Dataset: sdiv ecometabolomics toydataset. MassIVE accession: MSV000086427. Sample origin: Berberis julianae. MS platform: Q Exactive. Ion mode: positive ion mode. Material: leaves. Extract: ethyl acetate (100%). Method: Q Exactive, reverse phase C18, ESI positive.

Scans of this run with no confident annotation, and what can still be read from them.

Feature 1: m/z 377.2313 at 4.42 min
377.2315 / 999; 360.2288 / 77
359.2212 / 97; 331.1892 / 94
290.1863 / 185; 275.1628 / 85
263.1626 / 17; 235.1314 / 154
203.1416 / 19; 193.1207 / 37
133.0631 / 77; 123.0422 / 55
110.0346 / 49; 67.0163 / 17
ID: Neutral losses: H2O to 359.2212, C2H6O to 331.1892. Fragment formulas: 359.2212 C20H32NaO4+, 331.1892 C18H28NaO4+, 275.1628 C15H24NaO3+, 235.1314 C12H20NaO3+, 133.0631 C7H10NaO+, 123.0422 C5H8NaO2+. C20H34NaO5+; most likely C20H34O5 as [M+Na]+. No structure assigned.

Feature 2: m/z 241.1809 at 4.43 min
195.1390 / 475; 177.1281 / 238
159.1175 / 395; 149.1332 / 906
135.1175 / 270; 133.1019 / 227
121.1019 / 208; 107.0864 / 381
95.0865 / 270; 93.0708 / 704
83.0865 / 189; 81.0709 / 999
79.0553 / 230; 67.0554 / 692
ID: Neutral losses: C2H6O to 195.1390. Tentatively the lipid FA 12:2;O ethyl ester (C14H24O3, [M+H]+).

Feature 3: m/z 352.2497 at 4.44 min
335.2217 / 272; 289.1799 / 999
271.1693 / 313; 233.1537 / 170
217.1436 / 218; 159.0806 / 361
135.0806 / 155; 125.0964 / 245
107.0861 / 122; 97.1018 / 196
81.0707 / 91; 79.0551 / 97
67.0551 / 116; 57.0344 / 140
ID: C20H34NO4+; most likely C20H30O4 as [M+NH4]+. No structure assigned.

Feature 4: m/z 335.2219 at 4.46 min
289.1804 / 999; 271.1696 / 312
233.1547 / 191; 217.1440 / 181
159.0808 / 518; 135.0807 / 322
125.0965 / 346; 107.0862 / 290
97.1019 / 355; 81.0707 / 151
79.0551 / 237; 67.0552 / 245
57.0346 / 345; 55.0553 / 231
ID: Neutral losses: C2H6O to 289.1804. Peaks explained: 289.1804 C18H25O3+, 159.0808 C11H11O+, 125.0965 C8H13O+, 97.1019 C7H13+. Tentatively the lipid FA 18:5;O2 ethyl ester (C20H30O4, [M+H]+).

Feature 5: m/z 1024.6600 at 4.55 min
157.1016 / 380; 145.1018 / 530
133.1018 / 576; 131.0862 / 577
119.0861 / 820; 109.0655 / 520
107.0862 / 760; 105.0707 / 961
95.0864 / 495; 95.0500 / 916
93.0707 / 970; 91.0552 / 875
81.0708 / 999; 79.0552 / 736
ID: Small ions: 105.0707 C8H9+, 93.0707 C7H9+, 81.0708 C6H9+. Formula: undetermined. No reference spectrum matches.

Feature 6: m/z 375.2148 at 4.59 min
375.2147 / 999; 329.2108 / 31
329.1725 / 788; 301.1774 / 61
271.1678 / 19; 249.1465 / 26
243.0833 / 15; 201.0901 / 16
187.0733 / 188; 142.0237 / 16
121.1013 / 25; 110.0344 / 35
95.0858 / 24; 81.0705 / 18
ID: Neutral losses: C2H6O to 329.1725. Peaks explained: 329.1725 C18H26NaO4+, 301.1774 C17H26NaO3+, 187.0733 C10H12NaO2+. Best ion formula, uncertain: C20H32NaO5+.

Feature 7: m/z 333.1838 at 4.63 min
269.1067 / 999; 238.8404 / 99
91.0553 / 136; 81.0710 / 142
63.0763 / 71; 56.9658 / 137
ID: Small ions: 91.0553 C7H7+, 81.0710 C6H9+. Formula: undetermined. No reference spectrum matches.

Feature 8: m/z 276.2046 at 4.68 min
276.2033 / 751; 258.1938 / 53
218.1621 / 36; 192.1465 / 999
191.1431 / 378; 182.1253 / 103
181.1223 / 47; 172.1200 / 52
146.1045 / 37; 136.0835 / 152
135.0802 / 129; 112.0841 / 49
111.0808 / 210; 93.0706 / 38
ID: Best ion formula, uncertain: C18H27O2+. What was isolated is the M+1 isotope of that ion.

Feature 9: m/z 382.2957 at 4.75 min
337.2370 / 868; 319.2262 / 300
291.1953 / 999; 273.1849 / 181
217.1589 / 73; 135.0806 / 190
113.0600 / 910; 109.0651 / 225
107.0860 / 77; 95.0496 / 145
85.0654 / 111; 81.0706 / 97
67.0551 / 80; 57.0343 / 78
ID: Fragment formulas: 337.2370 C20H33O4+, 319.2262 C20H31O3+, 135.0806 C9H11O+, 113.0600 C6H9O2+, 109.0651 C7H9O+, 95.0496 C6H7O+. Best ion formula, uncertain: C22H40NO4+.

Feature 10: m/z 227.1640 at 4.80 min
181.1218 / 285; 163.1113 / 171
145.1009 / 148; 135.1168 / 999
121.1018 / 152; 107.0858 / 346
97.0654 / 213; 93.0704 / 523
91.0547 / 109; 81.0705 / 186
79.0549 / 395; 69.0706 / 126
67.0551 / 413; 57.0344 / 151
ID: Neutral losses: C2H6O to 181.1218. Tentatively the lipid FA 11:2;O ethyl ester (C13H22O3, [M+H]+).

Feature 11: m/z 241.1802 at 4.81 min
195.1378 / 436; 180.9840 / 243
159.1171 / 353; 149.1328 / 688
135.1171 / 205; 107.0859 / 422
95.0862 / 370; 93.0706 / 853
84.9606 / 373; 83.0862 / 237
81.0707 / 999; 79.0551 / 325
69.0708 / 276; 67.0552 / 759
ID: Neutral losses: C2H6O to 195.1378. Fragments: 149.1328 C11H17+, 93.0706 C7H9+, 81.0707 C6H9+, 67.0552 C5H7+. Tentatively the lipid FA 12:2;O ethyl ester (C14H24O3, [M+H]+).

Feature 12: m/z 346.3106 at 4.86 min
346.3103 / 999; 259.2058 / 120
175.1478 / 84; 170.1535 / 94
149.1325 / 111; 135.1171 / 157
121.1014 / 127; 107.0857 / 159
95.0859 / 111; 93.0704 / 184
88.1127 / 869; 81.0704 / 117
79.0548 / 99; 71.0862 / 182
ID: Tentatively N-pentyloctadeca-6,9,12,15-tetraenamide, CCC=CCC=CCC=CCC=CCCCCC(=O)NCCCCC or a related isomer (C23H39NO, [M+H]+).
Structure candidates for C23H39NO [M+H]+, most likely first: N-pentyloctadeca-6,9,12,15-tetraenamide, CCC=CCC=CCC=CCC=CCCCCC(=O)NCCCCC, p=65% | something else, p=35%

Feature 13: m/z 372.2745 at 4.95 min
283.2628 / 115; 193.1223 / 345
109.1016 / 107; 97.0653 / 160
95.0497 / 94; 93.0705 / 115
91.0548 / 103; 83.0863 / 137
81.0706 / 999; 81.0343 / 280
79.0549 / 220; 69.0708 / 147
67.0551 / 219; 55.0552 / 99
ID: C20H38NO5+; most likely C20H34O5 as [M+NH4]+. No structure assigned.

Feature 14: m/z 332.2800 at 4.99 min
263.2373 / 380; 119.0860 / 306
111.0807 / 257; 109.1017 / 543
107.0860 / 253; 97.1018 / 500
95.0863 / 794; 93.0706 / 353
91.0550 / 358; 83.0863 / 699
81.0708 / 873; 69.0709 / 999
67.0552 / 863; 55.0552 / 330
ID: Tentatively the lipid FA 18:1;O2 (C18H34O4, [M+NH4]+).

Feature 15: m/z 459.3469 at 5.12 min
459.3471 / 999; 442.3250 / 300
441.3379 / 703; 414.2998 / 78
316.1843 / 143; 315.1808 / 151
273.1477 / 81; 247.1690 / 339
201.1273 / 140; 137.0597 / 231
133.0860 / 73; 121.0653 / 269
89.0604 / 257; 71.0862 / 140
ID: Neutral losses: H2O to 441.3379. Main product ions: 441.3379 C29H45O3+, 247.1690 C16H23O2+, 137.0597 C8H9O2+, 121.0653 C8H9O+. Best ion formula, uncertain: C29H47O4+.

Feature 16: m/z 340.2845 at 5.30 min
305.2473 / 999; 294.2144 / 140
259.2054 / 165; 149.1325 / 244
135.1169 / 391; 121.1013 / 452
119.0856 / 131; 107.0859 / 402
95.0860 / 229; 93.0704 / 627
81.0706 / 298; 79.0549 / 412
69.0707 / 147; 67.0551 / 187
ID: Neutral losses: H2O + NH3 to 305.2473. Fragment formulas: 305.2473 C20H33O2+, 93.0704 C7H9+. C20H38NO3+; most likely C20H34O3 as [M+NH4]+. No structure assigned.

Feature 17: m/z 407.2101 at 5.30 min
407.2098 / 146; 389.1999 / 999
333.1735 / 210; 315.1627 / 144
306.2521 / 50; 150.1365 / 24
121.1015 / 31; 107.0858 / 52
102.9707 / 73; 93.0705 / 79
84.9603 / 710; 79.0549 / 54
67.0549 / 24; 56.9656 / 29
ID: Neutral losses: H2O to 389.1999. Small ions: 107.0858 C8H11+, 93.0705 C7H9+, 79.0549 C6H7+. Formula: undetermined. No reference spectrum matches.

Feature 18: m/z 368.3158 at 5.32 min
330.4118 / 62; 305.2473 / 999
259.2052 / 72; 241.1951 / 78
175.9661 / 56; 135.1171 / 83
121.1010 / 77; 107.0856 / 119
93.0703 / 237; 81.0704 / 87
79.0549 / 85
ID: Fragments: 305.2473 C20H33O2+, 93.0703 C7H9+. Best ion formula, uncertain: C22H42NO3+.

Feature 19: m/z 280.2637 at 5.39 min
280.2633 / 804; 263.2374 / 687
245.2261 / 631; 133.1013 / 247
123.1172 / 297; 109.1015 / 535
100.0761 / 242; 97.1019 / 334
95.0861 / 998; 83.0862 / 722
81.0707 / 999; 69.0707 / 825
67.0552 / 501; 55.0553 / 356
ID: Neutral losses: NH3 to 263.2374, H2O + NH3 to 245.2261. Assigned ions: 263.2374 C18H31O+, 245.2261 C18H29+, 95.0861 C7H11+, 83.0862 C6H11+, 81.0707 C6H9+, 69.0707 C5H9+. Ion formula C18H34NO+; adduct and structure open. Likely class: Fatty Acyls.

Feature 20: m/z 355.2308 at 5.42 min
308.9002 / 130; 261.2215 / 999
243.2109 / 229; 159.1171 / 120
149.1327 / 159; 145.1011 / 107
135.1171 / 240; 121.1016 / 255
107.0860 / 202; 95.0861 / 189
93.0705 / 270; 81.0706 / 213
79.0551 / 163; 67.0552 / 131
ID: Small ions: 135.1171 C10H15+, 121.1016 C9H13+, 93.0705 C7H9+. Tentative formulas, best first: C20H35O3S+ (score 0.34, explains 96%). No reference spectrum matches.

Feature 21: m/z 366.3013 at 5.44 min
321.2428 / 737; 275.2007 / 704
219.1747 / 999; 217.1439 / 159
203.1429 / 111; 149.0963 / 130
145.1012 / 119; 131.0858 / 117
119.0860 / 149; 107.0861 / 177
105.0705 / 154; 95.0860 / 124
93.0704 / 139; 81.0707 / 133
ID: Best ion formula, uncertain: C22H40NO3+.

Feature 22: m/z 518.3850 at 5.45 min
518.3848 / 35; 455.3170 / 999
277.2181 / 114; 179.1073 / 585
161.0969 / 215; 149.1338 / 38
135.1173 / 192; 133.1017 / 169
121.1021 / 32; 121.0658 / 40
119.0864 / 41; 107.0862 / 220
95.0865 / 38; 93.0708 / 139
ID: Best ion formula, uncertain: C31H52NO5+.

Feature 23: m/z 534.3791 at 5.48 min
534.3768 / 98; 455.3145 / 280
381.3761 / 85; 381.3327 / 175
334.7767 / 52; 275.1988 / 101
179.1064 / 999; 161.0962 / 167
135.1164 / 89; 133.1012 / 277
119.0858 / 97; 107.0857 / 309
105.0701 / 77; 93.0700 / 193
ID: Assigned ions: 455.3145 C29H43O4+, 179.1064 C11H15O2+, 107.0857 C8H11+. Best ion formula, uncertain: C31H52NO6+.

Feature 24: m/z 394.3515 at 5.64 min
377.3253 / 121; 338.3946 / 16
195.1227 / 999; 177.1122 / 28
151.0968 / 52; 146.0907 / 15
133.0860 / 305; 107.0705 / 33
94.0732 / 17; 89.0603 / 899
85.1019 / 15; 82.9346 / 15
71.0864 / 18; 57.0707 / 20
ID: Neutral losses: NH3 to 377.3253. C21H48NO5+; most likely C21H44O5 as [M+NH4]+. No structure assigned. Likely class: Organooxygen compounds. This scan alone may not settle the call.
Structure candidates for C21H44O5 [M+NH4]+, most likely first: 2-[2-[2-(2-tridecoxyethoxy)ethoxy]ethoxy]ethanol, CCCCCCCCCCCCCOCCOCCOCCOCCO, p=10% | 2-[2-[2-(2-tridecan-7-yloxyethoxy)ethoxy]ethoxy]ethanol, CCCCCCC(CCCCCC)OCCOCCOCCOCCO, p=5% | CCCCCCCCCCCC(C)OCCOCCOCCOCCO (in silico), p=4% | something else, p=81%

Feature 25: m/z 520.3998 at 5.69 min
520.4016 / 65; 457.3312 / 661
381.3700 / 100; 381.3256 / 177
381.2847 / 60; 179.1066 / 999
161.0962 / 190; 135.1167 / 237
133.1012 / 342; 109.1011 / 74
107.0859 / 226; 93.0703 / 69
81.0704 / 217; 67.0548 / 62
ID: Best ion formula, uncertain: C31H54NO5+.

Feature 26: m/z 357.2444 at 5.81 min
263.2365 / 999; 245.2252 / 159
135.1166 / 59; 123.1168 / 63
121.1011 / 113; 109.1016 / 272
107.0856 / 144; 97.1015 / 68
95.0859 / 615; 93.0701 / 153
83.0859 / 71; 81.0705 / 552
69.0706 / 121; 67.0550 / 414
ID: Small ions: 95.0859 C7H11+, 81.0705 C6H9+, 67.0550 C5H7+. Tentative formulas, best first: C23H33O3+ (score 0.31, explains 95%). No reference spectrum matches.

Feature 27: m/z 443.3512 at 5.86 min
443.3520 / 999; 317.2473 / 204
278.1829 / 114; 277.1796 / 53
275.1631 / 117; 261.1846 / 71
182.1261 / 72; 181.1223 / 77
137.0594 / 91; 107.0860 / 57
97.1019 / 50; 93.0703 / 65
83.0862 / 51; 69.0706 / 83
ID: Fragment formulas: 317.2473 C21H33O2+, 261.1846 C17H25O2+, 181.1223 C11H17O2+, 137.0594 C8H9O2+, 93.0703 C7H9+, 69.0706 C5H9+. Best ion formula, uncertain: C29H47O3+.
Structure candidates, most likely first: Lexacalcitol, C=C1C(=CC=C2CCCC3(C)C2CCC3C(C)OCCCC(O)(CC)CC)CC(O)CC1O as [M+H-H2O]+, p=15% | CC=C(CCC(C)C1CCC2C1(C)CCC(O)C2(O)CCc1cc(O)ccc1C)C(C)C as [M+H]+, p=5% | CC(=O)OC1CC2(C)C(=CC1=O)CCC1C2CCC2(C)C(C(C)CCCC(C)C)CCC12 as [M+H]+, p=4% | something else, p=76%

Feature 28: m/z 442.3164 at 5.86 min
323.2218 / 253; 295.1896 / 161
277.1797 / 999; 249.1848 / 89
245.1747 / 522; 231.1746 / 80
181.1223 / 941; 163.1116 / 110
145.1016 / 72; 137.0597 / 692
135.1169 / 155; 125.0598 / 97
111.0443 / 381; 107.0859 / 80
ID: Fragment formulas: 245.1747 C13H25O4+, 181.1223 C11H17O2+, 137.0597 C8H9O2+, 111.0443 C6H7O2+. Best ion formula, uncertain: C24H44NO6+.

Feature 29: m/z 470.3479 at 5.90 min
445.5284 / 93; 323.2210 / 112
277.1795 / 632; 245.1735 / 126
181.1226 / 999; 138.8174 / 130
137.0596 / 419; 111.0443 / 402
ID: Peaks explained: 323.2210 C19H31O4+, 181.1226 C11H17O2+, 137.0596 C8H9O2+, 111.0443 C6H7O2+. Best ion formula, uncertain: C26H48NO6+.
Structure candidates for C26H44O6 [M+NH4]+, most likely first: CCCCCCCCCCCCCC(O)CC1CC(O)CC2(CC3OC(=O)C=CC3O2)O1, p=11% | something else, p=89%
